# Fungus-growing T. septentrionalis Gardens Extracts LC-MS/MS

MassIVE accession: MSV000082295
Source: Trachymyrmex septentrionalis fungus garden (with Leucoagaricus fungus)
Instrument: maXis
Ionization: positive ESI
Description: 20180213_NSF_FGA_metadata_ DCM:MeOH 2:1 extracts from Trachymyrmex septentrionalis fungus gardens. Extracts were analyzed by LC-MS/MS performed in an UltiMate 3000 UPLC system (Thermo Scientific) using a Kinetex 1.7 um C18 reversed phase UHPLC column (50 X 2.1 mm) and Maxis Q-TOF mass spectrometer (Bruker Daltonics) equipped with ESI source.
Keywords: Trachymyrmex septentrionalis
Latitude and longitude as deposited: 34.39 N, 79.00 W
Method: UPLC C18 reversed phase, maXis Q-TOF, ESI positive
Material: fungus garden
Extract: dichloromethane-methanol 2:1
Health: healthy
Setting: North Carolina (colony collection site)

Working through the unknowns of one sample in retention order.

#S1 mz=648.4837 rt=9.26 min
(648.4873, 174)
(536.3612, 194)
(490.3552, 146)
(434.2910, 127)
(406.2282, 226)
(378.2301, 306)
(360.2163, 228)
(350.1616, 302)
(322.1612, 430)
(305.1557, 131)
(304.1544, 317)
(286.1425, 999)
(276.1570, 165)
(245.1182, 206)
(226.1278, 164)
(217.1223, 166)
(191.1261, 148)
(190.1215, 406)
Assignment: Ranked ion formulas (unconfirmed): C35H70NO7S+ (93% of fragment height). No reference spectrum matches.

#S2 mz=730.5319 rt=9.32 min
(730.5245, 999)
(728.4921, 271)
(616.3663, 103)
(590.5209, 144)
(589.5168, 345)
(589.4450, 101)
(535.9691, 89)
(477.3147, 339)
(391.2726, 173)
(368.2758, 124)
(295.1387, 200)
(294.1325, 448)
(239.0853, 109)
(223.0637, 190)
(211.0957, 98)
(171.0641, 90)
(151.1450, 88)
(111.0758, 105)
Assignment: Mass differences fit C2H8NO4P to 589.5168. No confident formula. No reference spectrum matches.

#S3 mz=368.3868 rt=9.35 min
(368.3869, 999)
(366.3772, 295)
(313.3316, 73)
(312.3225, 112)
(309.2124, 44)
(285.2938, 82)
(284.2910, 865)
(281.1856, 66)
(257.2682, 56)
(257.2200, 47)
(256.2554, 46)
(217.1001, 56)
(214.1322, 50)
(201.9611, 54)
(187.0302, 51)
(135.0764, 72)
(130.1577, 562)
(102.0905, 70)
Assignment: Best ion formula, uncertain: C24H50NO+. This scan alone may not settle the call.

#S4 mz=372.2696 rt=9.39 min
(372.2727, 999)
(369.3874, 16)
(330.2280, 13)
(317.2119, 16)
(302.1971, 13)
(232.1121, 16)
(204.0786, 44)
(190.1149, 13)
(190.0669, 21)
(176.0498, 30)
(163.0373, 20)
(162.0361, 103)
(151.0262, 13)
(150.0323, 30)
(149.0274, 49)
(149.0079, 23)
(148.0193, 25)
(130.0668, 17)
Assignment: Best ion formula, uncertain: C24H38NS+. This scan alone may not settle the call.

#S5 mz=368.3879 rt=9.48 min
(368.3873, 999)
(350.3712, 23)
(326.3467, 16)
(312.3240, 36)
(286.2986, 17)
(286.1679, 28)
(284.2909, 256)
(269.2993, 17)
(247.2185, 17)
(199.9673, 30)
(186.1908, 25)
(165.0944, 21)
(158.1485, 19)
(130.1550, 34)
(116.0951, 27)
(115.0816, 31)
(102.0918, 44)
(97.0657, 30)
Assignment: Composition C24H50NO+; not identified further.

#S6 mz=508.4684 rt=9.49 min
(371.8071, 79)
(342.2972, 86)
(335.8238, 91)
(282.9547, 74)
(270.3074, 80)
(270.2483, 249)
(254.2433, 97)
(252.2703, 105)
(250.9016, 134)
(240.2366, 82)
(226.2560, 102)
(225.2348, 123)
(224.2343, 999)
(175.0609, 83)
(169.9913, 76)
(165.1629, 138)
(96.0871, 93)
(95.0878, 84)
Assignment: Best ion formula, uncertain: C32H62NO3+. This scan alone may not settle the call. Much of the strong signal is not assigned to this ion.

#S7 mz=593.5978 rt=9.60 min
(593.5955, 31) [C38H77N2O2+ precursor]
(423.1272, 21)
(338.3398, 31)
(328.3444, 40)
(327.3366, 159) [C20H43N2O+]
(313.2859, 31)
(311.3131, 138)
(310.3090, 999) [C20H40NO+]
(309.3244, 116) [C20H41N2+]
(258.0808, 21)
Assignment: Likely CCCCCCCCCCCCCCCCCC(=O)NCCNC(=O)CCCCCCCCCCCCCCCCC or a close isomer (C38H76N2O2, [M+H]+). Likely class: Fatty Acyls.
Candidates for C38H76N2O2 [M+H]+, with the chance of each: 0.74 CCCCCCCCCCCCCCCCCC(=O)NCCNC(=O)CCCCCCCCCCCCCCCCC; 0.26 not listed

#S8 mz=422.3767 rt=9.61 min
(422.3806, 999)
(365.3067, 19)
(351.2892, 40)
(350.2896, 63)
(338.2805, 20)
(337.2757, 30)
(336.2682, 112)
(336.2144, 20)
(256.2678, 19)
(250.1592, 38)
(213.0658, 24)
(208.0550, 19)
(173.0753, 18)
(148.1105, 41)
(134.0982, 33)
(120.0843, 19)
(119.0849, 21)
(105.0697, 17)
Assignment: Best ion formula, uncertain: C30H48N+.

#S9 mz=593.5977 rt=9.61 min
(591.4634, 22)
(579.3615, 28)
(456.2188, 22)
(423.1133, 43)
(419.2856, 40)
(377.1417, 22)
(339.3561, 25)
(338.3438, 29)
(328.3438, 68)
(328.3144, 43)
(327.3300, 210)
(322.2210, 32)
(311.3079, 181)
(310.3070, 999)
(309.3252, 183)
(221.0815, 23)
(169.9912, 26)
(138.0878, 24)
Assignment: Best ion formula, uncertain: C38H77N2O2+. This scan alone may not settle the call. Much of the strong signal is not assigned to this ion.

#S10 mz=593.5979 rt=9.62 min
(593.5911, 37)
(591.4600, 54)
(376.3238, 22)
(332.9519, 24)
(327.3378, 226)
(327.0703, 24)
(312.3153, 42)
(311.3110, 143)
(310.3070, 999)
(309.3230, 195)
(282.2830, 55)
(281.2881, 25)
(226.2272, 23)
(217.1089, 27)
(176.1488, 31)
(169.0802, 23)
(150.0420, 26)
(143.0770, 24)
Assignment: Best ion formula, uncertain: C38H77N2O2+. This scan alone may not settle the call. Much of the strong signal is not assigned to this ion.

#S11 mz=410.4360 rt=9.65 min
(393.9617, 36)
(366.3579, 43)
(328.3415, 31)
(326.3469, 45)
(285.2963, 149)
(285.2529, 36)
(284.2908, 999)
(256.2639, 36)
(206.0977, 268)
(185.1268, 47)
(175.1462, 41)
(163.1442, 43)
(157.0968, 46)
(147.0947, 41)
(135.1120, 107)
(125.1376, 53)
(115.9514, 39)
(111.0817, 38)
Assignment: Composition C27H56NO+; not identified further. This scan alone may not settle the call. Much of the strong signal is not assigned to this ion.

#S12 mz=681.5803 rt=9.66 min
(681.5803, 167) [C40H77N2O6+ precursor]
(679.5345, 135)
(609.4206, 131)
(569.3215, 143)
(501.8521, 157)
(491.4399, 124) [C27H59N2O5+]
(369.3068, 208)
(352.2996, 416) [C25H38N+]
(351.3024, 999)
(327.3020, 128) [C19H39N2O2+]
(254.2484, 121) [C16H32NO+]
(251.1681, 121) [C18H21N+•]
(199.0445, 124)
(149.1321, 118) [C11H17+]
(133.0951, 118)
(132.1007, 134)
(124.0269, 129) [C5H4N2O2+•]
(115.0850, 455)
Assignment: Best ion formula, uncertain: C40H77N2O6+.
Candidates for C40H76N2O6 [M+H]+, with the chance of each: 0.20 CCCCCCCCCCCCCC(CC(=O)NC(CCCN)C(=O)O)OC(=O)C(O)CCCCCCCCC1CC1CCCCCC; 0.07 CCCCCCCCCCCCCC(CC(=O)NC(CCCN)C(=O)O)OC(=O)CC(O)CCCCCCCC1CC1CCCCCC; 0.73 not listed

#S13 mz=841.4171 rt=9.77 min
(676.3436, 95)
(675.3608, 169)
(621.2941, 109) [C32H45O12+]
(620.2872, 272)
(619.2850, 659)
(564.2360, 218) [C32H36O9+•]
(563.2293, 999) [C32H35O9+]
(563.1614, 71)
(458.2027, 67)
(415.1703, 335) [C30H23O2+]
(407.1780, 64) [C32H23+]
(311.1178, 64)
(219.1710, 135)
(206.1281, 79)
(205.1266, 154)
(163.1114, 327) [C11H15O+]
(124.0901, 75)
(107.0522, 148)
Assignment: [M+H]+ of C49H60O12; best candidate, uncertain: CC(C)(C)c1cc(CCC(=O)OCC(COC(=O)CCc2ccc(O)cc2)(COC(=O)CCc2ccc(O)cc2)COC(=O)CCc2ccc(O)cc2)cc(C(C)(C)C)c1O. Likely class: Carboxylic acids and derivatives.
Candidates for C49H60O12 [M+H]+, with the chance of each: 0.61 CC(C)(C)c1cc(CCC(=O)OCC(COC(=O)CCc2ccc(O)cc2)(COC(=O)CCc2ccc(O)cc2)COC(=O)CCc2ccc(O)cc2)cc(C(C)(C)C)c1O; 0.39 not listed

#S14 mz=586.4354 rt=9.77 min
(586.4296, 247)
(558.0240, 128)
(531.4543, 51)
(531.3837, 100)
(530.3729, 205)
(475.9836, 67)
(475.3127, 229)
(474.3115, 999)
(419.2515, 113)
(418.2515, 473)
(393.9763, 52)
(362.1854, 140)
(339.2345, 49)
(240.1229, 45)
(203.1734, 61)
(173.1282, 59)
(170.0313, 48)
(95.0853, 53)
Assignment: Mass differences fit C4H8 to 530.3729. Fragments with one fitting formula: 95.0853 C7H11+. No confident formula. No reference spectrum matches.

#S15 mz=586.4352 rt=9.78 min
(586.4351, 65) [C36H61NO3P+ precursor]
(558.0137, 27)
(531.3791, 198)
(530.3728, 451) [C32H53NO3P+ (loss of C4H8)]
(530.3101, 30)
(476.3070, 39)
(475.3115, 259)
(474.3119, 999) [C28H45NO3P+]
(419.2625, 108)
(418.2477, 245) [C24H37NO3P+]
(363.1932, 29)
(362.1873, 164) [C20H29NO3P+]
(362.1513, 33)
(351.9490, 60)
(324.2061, 30)
(306.1139, 27)
(282.1709, 25)
(186.9589, 26)
Assignment: C36H61NO3P+; most likely C36H60NO3P as [M+H]+. No structure assigned. Likely class: Benzene and substituted derivatives.
Candidates for C36H60NO3P [M+H]+, with the chance of each: 0.11 CCCCN(CCCC)P(=O)(Oc1ccc(C(C)(C)C)cc1C(C)(C)C)Oc1ccc(C(C)(C)C)cc1C(C)(C)C (in silico); 0.03 CC(C)(C)c1cc(C(C)(C)C)c(OP(N)(=O)Oc2c(C(C)(C)C)cc(C(C)(C)C)cc2C(C)(C)C)c(C(C)(C)C)c1 (in silico); 0.86 not listed

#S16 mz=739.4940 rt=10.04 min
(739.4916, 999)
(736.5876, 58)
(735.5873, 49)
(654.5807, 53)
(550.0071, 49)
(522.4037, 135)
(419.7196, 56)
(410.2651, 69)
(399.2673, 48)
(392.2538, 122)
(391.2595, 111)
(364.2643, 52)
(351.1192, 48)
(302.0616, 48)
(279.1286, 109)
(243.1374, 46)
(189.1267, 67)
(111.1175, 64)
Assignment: Fragments with one fitting formula: 111.1175 C8H15+. No confident formula. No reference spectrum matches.

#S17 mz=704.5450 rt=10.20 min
(704.5527, 417) [C42H74NO7+ precursor]
(592.4283, 124)
(462.2932, 203)
(435.2927, 86)
(434.2900, 613) [C25H40NO5+]
(350.1589, 488) [C18H24NO6+]
(323.1716, 133)
(322.1656, 999) [C17H24NO5+]
(305.1478, 147)
(304.1527, 607) [C17H22NO4+]
(287.1440, 146)
(286.1435, 795) [C17H20NO3+]
(276.1561, 109)
(263.1275, 144) [C15H19O4+]
(245.1158, 182) [C15H17O3+]
(240.1340, 84)
(190.1243, 241) [C12H16NO+]
(137.0704, 92)
Assignment: Best ion formula, uncertain: C42H74NO7+. This scan alone may not settle the call.

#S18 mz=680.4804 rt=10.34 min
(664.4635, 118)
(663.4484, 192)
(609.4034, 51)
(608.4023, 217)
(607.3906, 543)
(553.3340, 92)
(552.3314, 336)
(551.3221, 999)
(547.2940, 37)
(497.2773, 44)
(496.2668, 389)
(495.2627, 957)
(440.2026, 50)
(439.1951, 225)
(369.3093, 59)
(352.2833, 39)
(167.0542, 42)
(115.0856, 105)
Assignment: Best ion formula, uncertain: C42H67NO4P+.

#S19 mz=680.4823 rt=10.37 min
(677.3970, 39)
(664.4503, 123) [C41H63NO4P+ (loss of CH4)]
(663.4568, 163) [C42H64O4P+ (loss of NH3)]
(609.3953, 81)
(608.3931, 252)
(607.3869, 632) [C38H56O4P+ (loss of C4H11N)]
(553.3414, 70) [C34H50O4P+]
(552.3309, 337)
(551.3276, 700) [C34H48O4P+]
(497.2745, 50)
(496.2718, 222) [C30H41O4P+•]
(495.2635, 999) [C30H40O4P+]
(440.2093, 69)
(439.2056, 275) [C26H32O4P+]
(383.1435, 62) [C22H24O4P+]
(383.0926, 39)
(352.2787, 35)
(115.0835, 50)
Assignment: Likely Tris(2,4-di-tert-butylphenyl)phosphate, CC(C)(C)c1ccc(OP(=O)(Oc2ccc(C(C)(C)C)cc2C(C)(C)C)Oc2ccc(C(C)(C)C)cc2C(C)(C)C)c(C(C)(C)C)c1 (C42H63O4P, [M+NH4]+). Likely class: Organic phosphoric acids and derivatives.
Candidates for C42H63O4P [M+NH4]+, with the chance of each: 0.79 Tris(2,4-di-tert-butylphenyl)phosphate, CC(C)(C)c1ccc(OP(=O)(Oc2ccc(C(C)(C)C)cc2C(C)(C)C)Oc2ccc(C(C)(C)C)cc2C(C)(C)C)c(C(C)(C)C)c1; 0.21 not listed

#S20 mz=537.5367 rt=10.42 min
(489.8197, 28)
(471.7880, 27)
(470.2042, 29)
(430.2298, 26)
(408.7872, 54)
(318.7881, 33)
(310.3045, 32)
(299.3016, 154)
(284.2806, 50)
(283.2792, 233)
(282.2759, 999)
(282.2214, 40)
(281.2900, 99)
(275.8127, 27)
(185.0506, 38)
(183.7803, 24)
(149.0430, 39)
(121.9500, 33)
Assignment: Composition C34H69N2O2+; not identified further. This scan alone may not settle the call. Much of the strong signal is not assigned to this ion.

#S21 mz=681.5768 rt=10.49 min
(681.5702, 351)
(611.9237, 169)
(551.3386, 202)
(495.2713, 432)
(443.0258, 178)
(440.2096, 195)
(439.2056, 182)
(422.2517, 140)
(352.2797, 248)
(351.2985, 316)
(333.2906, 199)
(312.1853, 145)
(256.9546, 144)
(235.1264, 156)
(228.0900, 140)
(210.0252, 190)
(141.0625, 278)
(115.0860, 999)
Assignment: Best ion formula, uncertain: C40H77N2O6+.

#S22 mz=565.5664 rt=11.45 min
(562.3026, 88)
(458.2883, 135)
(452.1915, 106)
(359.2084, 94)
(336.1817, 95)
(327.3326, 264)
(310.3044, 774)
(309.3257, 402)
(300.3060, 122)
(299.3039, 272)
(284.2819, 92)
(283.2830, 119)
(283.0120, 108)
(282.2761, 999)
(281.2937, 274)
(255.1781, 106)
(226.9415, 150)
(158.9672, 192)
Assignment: Composition C36H73N2O2+; not identified further. This scan alone may not settle the call. Much of the strong signal is not assigned to this ion.

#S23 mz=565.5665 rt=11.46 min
(496.0039, 64)
(362.9995, 87)
(343.2175, 66)
(328.3351, 72)
(319.1078, 61)
(311.3122, 459)
(310.3086, 834) [C20H40NO+]
(309.3297, 142)
(309.2507, 68)
(299.3024, 87)
(283.2910, 65)
(282.2782, 999) [C18H36NO+]
(281.2979, 159)
(246.0215, 62)
(222.9724, 75)
(199.0169, 68)
(184.8910, 64)
(175.0415, 62)
Assignment: Likely N-[2-(hexadecanoylamino)ethyl]octadecanamide, CCCCCCCCCCCCCCCCCC(=O)NCCNC(=O)CCCCCCCCCCCCCCC or a close isomer (C36H72N2O2, [M+H]+). Likely class: Fatty Acyls. This scan alone may not settle the call.
Candidates for C36H72N2O2 [M+H]+, with the chance of each: 0.74 N-[2-(hexadecanoylamino)ethyl]octadecanamide, CCCCCCCCCCCCCCCCCC(=O)NCCNC(=O)CCCCCCCCCCCCCCC; 0.26 not listed

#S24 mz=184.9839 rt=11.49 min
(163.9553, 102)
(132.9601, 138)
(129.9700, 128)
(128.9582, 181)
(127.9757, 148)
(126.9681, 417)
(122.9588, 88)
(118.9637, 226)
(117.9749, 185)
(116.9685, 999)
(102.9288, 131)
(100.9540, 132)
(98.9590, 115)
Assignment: Reads as inorganic or metal-containing ion.

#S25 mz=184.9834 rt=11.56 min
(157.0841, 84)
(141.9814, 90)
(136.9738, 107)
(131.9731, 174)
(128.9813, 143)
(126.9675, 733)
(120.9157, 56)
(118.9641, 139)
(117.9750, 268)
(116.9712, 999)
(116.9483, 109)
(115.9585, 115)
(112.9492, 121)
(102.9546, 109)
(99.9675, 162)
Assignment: Reads as inorganic or metal-containing ion.
